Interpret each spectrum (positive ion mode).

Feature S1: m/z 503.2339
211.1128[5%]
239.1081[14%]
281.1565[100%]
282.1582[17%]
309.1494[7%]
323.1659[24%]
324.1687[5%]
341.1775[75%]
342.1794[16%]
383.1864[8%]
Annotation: Losses from the precursor: C6H10O5 to 341.1775, C6H12O6 to 323.1659. No formula scored well. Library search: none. Retention 8.0 min.

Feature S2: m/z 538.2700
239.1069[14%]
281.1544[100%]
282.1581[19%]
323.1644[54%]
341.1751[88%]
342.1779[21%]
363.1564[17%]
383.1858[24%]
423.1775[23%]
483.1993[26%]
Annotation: [M+NH4]+ of C27H36O10, probably COC(=O)C1(C)C(OC(C)=O)CC(OC(C)=O)C2(C)c3c(O)cc(C(C)C)cc3C(O)C(OC(C)=O)C12. Retention 8.0 min.

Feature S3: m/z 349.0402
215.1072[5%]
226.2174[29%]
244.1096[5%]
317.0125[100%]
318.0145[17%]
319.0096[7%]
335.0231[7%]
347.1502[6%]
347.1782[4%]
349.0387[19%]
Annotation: Tentative composition C16H13O7S+. Another ion of the same compound would help confirm this. Retention 8.0 min.
Assigned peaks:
- 317.0125 C15H9O6S+ (CH4O lost)
- 335.0231 C15H11O7S+ (CH2 lost)
- 349.0387 precursor

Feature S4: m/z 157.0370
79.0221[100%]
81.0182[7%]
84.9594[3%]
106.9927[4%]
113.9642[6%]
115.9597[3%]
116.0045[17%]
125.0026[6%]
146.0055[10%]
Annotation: Ion formula C4H13O2S2+; adduct and structure open. This scan alone may not settle the call. Retention 8.0 min.
Assigned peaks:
- 79.0221 C2H7OS+ (C2H6OS lost)

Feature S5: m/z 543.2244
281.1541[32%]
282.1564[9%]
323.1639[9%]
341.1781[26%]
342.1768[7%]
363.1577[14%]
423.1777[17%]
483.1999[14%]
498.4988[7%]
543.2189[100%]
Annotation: [M+Na]+ of C27H36O10, probably COC(=O)C1(C)C(OC(C)=O)CC(OC(C)=O)C2(C)c3c(O)cc(C(C)C)cc3C(O)C(OC(C)=O)C12. Retention 8.0 min.
Chance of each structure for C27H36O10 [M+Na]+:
- COC(=O)C1(C)C(OC(C)=O)CC(OC(C)=O)C2(C)c3c(O)cc(C(C)C)cc3C(O)C(OC(C)=O)C12 80%
- COC(=O)C1c2ccoc2CC2C1C(OC(C)=O)CC1(O)C(C)(C)CC(OC(C)=O)C(OC(C)=O)C21C 5%
- other 15%
Assigned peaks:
- 281.1541 C19H21O2+
- 363.1577 C21H24NaO4+ (C6H12O6 lost)
- 423.1777 C23H28NaO6+ (C4H8O4 lost)
- 483.1999 C25H32NaO8+ (C2H4O2 lost)
- 543.2189 precursor

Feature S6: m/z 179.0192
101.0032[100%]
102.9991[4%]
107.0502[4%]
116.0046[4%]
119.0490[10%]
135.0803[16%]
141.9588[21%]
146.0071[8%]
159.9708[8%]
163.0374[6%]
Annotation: Tentative composition C4H12NaO2S2+. This scan alone may not settle the call. Retention 8.0 min.
Assigned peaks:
- 101.0032 C2H6NaOS+ (C2H6OS lost)

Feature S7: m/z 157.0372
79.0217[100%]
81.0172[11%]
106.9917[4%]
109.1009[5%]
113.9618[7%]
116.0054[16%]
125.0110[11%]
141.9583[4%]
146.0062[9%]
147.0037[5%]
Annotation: Ion formula C4H13O2S2+; adduct and structure open. This scan alone may not settle the call. Retention 8.1 min.
Assigned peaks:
- 79.0217 C2H7OS+ (C2H6OS lost)

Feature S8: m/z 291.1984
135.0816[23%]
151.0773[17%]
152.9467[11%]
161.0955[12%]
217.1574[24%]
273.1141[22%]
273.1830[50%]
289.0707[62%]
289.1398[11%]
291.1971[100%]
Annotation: Ion formula C18H27O3+; adduct and structure open. This scan alone may not settle the call. Retention 8.1 min.

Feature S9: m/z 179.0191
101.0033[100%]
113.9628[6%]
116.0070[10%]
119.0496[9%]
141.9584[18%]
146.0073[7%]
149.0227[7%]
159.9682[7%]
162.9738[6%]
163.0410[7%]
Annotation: Ion formula C4H12NaO2S2+; adduct and structure open. This scan alone may not settle the call. Retention 8.1 min.
Assigned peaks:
- 101.0033 C2H6NaOS+ (C2H6OS lost)

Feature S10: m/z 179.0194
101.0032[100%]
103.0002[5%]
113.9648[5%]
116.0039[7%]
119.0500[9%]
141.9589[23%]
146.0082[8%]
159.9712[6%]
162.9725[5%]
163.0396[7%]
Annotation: Ion formula C4H12NaO2S2+; adduct and structure open. This scan alone may not settle the call. Retention 8.1 min.
Assigned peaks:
- 101.0032 C2H6NaOS+ (C2H6OS lost)

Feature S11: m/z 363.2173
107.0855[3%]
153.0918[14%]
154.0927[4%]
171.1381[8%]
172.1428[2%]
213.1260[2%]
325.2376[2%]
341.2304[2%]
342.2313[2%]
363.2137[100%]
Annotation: Fragments with one fitting formula: 107.0855 C8H11+. No formula scored well. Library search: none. Retention 8.1 min.

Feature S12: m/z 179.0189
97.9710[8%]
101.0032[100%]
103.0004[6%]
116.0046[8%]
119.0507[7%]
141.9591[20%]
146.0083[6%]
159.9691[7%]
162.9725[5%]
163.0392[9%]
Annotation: Ion formula C4H12NaO2S2+; adduct and structure open. This scan alone may not settle the call. Retention 8.2 min.
Assigned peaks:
- 101.0032 C2H6NaOS+ (C2H6OS lost)

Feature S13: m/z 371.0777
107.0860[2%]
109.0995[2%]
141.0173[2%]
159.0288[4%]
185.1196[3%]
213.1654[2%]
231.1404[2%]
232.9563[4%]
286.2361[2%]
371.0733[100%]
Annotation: Tentative composition C17H16NaO8+. Another ion of the same compound would help confirm this. Retention 8.2 min.

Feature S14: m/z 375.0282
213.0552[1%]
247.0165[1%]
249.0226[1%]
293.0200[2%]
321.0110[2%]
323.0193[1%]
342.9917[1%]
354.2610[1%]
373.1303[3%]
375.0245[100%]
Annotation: Ion formula C16H13ClNaO7+; adduct and structure open. Another ion of the same compound would help confirm this. Retention 8.2 min.

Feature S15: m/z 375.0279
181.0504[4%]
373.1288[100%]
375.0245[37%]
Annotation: Ion formula C16H13ClNaO7+; adduct and structure open. Another ion of the same compound would help confirm this. Some main peaks are unassigned, so the spectrum may be mixed. Retention 8.3 min.

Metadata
Instrument: Maxis II HD Bruker q-TOF
Material: NIH natural products library plate 15
Method: filtering window 10 Da
Dataset: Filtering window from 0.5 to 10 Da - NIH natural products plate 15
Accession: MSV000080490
